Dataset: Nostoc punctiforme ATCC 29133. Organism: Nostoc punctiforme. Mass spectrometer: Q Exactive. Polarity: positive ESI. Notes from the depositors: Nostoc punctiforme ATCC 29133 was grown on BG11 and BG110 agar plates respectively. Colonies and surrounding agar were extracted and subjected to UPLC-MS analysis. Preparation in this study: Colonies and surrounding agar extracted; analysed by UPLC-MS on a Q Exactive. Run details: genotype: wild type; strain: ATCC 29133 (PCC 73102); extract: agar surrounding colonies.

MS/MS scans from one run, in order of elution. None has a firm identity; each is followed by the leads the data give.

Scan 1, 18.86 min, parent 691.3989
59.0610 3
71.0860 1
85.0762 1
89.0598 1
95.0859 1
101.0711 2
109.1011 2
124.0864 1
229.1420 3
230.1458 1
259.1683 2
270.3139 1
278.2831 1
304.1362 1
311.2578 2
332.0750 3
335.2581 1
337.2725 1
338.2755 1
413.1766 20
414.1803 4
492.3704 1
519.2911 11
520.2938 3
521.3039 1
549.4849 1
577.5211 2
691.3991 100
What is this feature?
Fragments with one fitting formula: 109.1011 C8H13+, 101.0711 C4H9N2O+, 95.0859 C7H11+, 89.0598 C4H9O2+, 85.0762 C4H9N2+, 71.0860 C5H11+, 59.0610 C2H7N2+.

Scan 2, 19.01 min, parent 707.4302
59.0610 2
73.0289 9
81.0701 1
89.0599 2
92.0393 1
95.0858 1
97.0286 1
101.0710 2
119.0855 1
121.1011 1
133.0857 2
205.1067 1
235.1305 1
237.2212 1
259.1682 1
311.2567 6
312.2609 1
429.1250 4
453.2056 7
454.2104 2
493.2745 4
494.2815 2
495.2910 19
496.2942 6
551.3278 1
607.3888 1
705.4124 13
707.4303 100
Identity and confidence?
Fragments with one fitting formula: 121.1011 C9H13+, 101.0710 C4H9N2O+, 95.0858 C7H11+, 89.0599 C4H9O2+, 81.0701 C6H9+, 73.0289 C3H5O2+, 59.0610 C2H7N2+.

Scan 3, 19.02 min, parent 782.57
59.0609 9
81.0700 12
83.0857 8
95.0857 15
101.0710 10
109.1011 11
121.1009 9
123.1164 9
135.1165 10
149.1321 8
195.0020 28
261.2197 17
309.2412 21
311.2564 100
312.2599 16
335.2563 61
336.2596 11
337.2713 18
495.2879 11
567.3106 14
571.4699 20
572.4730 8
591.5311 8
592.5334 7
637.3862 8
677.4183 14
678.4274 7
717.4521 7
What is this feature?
Fragments with one fitting formula: 135.1165 C10H15+, 123.1164 C9H15+, 121.1009 C9H13+, 109.1011 C8H13+, 101.0710 C4H9N2O+, 95.0857 C7H11+, 83.0857 C6H11+, 81.0700 C6H9+, 59.0609 C2H7N2+.

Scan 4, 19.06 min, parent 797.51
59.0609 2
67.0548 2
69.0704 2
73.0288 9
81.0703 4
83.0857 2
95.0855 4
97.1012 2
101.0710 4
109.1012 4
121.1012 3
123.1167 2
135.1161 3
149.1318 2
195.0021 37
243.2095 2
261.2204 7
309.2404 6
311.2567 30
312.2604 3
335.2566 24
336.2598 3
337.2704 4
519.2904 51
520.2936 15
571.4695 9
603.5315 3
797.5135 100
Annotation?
Fragments with one fitting formula: 121.1012 C9H13+, 109.1012 C8H13+, 101.0710 C4H9N2O+, 95.0855 C7H11+, 81.0703 C6H9+, 73.0288 C3H5O2+.

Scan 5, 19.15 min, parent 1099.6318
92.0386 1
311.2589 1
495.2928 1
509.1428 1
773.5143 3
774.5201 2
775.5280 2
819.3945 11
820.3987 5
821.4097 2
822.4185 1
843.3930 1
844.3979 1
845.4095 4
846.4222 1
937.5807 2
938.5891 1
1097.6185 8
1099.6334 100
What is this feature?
No confident match or formula.

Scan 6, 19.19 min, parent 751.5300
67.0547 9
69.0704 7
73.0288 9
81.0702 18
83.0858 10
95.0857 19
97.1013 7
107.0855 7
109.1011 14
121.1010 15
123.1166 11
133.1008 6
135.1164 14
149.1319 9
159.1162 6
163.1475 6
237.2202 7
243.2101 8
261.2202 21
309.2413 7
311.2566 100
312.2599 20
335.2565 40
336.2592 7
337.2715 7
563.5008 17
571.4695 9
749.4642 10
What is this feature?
Fragments with one fitting formula: 133.1008 C10H13+, 123.1166 C9H15+, 121.1010 C9H13+, 109.1011 C8H13+, 107.0855 C8H11+, 97.1013 C7H13+, 95.0857 C7H11+, 83.0858 C6H11+, 81.0702 C6H9+, 73.0288 C3H5O2+, 69.0704 C5H9+, 67.0547 C5H7+.

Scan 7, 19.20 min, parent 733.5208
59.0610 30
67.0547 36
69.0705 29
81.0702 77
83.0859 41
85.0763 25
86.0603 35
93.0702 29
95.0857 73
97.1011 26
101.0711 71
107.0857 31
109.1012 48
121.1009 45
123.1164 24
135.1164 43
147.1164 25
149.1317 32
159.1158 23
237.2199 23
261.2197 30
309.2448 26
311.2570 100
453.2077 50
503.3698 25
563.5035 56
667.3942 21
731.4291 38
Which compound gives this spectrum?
Fragments with one fitting formula: 121.1009 C9H13+, 109.1012 C8H13+, 107.0857 C8H11+, 101.0711 C4H9N2O+, 97.1011 C7H13+, 95.0857 C7H11+, 93.0702 C7H9+, 86.0603 C4H8NO+, 85.0763 C4H9N2+, 83.0859 C6H11+, 81.0702 C6H9+, 69.0705 C5H9+, 67.0547 C5H7+, 59.0610 C2H7N2+.

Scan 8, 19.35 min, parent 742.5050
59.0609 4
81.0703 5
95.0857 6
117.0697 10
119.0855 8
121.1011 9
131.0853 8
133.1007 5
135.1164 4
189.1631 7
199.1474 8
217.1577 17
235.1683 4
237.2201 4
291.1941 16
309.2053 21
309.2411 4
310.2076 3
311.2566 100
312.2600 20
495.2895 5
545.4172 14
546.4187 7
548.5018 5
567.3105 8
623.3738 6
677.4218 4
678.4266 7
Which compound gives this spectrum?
Fragments with one fitting formula: 131.0853 C10H11+, 121.1011 C9H13+, 119.0855 C9H11+, 117.0697 C9H9+, 95.0857 C7H11+.
